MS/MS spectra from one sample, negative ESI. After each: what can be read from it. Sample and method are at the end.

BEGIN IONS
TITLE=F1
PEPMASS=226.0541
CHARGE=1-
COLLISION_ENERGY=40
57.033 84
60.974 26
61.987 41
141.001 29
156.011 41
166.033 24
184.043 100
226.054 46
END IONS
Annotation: Mass differences fit C2H2O to 184.043, C2H4O2 to 166.033. Formula: undetermined. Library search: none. It comes off at 10.0 min.

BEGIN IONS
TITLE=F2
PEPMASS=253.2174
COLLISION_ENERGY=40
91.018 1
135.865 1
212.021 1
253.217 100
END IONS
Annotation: Best ion formula, uncertain: C16H29O2-. It comes off at 10.0 min.

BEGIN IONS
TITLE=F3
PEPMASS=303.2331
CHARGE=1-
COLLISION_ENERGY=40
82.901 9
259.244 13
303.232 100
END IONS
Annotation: Best ion formula, uncertain: C20H31O2-. A better scan would help confirm this. It comes off at 10.0 min.

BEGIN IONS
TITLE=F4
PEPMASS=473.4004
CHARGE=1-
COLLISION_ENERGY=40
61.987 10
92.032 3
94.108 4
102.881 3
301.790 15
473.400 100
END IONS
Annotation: Best ion formula, uncertain: C31H53O3-. A better scan would help confirm this. It comes off at 10.0 min.

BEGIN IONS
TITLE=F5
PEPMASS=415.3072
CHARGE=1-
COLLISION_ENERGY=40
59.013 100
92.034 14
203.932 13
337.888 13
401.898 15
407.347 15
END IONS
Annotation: Best ion formula, uncertain: C23H43O6-. A better scan would help confirm this. It comes off at 10.0 min.

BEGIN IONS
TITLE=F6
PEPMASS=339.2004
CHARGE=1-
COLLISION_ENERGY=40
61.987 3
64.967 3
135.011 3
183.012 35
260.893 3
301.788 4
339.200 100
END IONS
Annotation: Best ion formula, uncertain: C19H31O3S-. It comes off at 10.1 min.
Assigned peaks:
135.011 C4H7O3S-
183.012 C8H7O3S-
339.200 C19H31O3S- (precursor)

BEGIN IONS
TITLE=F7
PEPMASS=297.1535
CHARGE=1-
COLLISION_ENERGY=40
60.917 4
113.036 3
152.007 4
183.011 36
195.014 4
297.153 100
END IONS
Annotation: Likely C10-LAS, CCCCCCC(CCC)c1ccc(S(=O)(=O)O)cc1 or a close isomer (C16H26O3S, [M-H]-). Class: Benzene and substituted derivatives. It comes off at 10.1 min.
Possible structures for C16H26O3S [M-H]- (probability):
4-decan-3-ylbenzenesulfonic acid, CCCCCCCC(CC)c1ccc(S(=O)(=O)O)cc1: 30%
C10-LAS, CCCCCCC(CCC)c1ccc(S(=O)(=O)O)cc1: 15%
4-decan-5-ylbenzenesulfonic acid, CCCCCC(CCCC)c1ccc(S(=O)(=O)O)cc1: 5%
none of these: 50%
Assigned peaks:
183.011 C8H7O3S-
297.153 C16H25O3S- (precursor)

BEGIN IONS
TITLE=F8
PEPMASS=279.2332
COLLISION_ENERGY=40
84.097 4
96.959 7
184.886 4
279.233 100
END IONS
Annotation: Best ion formula, uncertain: C18H31O2-. It comes off at 10.1 min.

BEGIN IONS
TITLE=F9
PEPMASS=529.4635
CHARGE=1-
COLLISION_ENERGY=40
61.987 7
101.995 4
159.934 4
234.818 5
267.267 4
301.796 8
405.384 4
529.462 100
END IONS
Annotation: Best ion formula, uncertain: C35H61O3-. A better scan would help confirm this. It comes off at 10.1 min.

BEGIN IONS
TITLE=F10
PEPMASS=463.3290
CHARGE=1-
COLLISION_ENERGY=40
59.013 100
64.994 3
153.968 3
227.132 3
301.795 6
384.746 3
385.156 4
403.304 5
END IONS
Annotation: Best ion formula, uncertain: C24H47O8-. A better scan would help confirm this. It comes off at 10.1 min.

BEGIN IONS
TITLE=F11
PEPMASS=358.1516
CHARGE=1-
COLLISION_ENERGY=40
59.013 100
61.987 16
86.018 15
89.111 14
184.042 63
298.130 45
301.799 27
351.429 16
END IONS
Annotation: Best ion formula, uncertain: C16H24NO8-. Much of the strong signal is not assigned to this ion. It comes off at 10.1 min.

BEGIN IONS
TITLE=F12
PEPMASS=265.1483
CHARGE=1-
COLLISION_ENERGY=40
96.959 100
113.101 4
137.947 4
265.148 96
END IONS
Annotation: Best ion formula, uncertain: C12H25O4S-. It comes off at 10.1 min.

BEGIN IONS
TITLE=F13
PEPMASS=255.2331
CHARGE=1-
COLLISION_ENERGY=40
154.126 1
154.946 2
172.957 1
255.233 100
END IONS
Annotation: Best ion formula, uncertain: C16H31O2-. It comes off at 10.1 min.

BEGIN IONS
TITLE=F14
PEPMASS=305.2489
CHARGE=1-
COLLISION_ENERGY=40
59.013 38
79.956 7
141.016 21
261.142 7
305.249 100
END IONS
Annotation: Best ion formula, uncertain: C20H33O2-. A better scan would help confirm this. It comes off at 10.1 min.

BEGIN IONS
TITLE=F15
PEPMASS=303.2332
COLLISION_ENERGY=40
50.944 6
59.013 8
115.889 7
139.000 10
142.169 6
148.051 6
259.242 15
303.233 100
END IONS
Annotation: Tentatively the lipid FA 20:4 (C20H32O2, [M-H]-). It comes off at 10.1 min.

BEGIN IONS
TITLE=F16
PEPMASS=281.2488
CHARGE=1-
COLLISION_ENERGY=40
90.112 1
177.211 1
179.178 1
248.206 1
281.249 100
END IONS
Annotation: Best ion formula, uncertain: C18H33O2-. It comes off at 10.1 min.

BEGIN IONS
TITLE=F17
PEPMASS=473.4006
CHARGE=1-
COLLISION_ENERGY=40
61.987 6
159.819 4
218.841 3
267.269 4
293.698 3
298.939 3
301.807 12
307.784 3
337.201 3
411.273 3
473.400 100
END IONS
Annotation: Best ion formula, uncertain: C31H53O3-. It comes off at 10.1 min.

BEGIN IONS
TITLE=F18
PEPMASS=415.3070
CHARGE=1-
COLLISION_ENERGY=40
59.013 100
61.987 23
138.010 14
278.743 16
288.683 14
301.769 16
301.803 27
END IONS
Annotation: Best ion formula, uncertain: C23H43O6-. A better scan would help confirm this. It comes off at 10.1 min.

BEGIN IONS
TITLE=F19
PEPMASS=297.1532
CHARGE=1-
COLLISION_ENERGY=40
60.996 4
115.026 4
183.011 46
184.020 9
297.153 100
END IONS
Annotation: Best ion formula, uncertain: C16H25O3S-. It comes off at 10.1 min.
Possible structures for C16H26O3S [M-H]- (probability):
4-decan-3-ylbenzenesulfonic acid, CCCCCCCC(CC)c1ccc(S(=O)(=O)O)cc1: 12%
none of these: 88%
Assigned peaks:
183.011 C8H7O3S-
184.020 C8H8O3S-•
297.153 C16H25O3S- (precursor)

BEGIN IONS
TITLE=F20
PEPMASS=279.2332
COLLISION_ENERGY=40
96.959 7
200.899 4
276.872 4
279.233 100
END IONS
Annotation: Best ion formula, uncertain: C18H31O2-. It comes off at 10.1 min.

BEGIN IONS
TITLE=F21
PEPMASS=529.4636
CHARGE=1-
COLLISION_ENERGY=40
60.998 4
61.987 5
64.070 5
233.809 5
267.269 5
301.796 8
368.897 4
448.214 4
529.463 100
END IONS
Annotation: Best ion formula, uncertain: C35H61O3-. A better scan would help confirm this. It comes off at 10.2 min.

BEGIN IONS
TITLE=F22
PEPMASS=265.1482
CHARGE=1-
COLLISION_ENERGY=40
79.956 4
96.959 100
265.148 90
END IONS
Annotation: Composition C12H25O4S-; not identified further. A better scan would help confirm this. It comes off at 10.2 min.

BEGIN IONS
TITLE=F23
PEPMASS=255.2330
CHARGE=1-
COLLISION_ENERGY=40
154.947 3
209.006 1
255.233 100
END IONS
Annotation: Best ion formula, uncertain: C16H31O2-. A better scan would help confirm this. It comes off at 10.2 min.

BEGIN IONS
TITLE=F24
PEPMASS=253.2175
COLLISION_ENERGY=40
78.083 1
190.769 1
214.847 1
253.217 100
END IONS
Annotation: Best ion formula, uncertain: C16H29O2-. It comes off at 10.2 min.

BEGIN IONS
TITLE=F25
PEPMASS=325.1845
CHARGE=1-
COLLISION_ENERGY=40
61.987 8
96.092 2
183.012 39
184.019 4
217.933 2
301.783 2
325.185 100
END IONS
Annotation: Composition C18H29O3S-; not identified further. Class: Benzene and substituted derivatives. A better scan would help confirm this. It comes off at 10.2 min.
Assigned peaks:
183.012 C8H7O3S-
325.185 C18H29O3S- (precursor)

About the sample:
Species: Homo sapiens
MS platform: Thermo Q Exactive HF hybrid Orbitrap
Strain: A549
Time: 4 days
Material: A549 cells
Treatment: mock infection (DMEM only)
Project: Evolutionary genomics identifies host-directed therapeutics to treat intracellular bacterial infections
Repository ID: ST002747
